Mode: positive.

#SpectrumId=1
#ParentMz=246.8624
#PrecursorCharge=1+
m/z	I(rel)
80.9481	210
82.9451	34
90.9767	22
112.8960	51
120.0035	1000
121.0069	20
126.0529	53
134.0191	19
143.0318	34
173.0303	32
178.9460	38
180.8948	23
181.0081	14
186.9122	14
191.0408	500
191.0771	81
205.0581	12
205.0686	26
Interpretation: Reads as inorganic or metal-containing ion. A better scan would help confirm this. RT = 0.2 min

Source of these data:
Organism: Homo sapiens
Acquired on: Q Exactive
Study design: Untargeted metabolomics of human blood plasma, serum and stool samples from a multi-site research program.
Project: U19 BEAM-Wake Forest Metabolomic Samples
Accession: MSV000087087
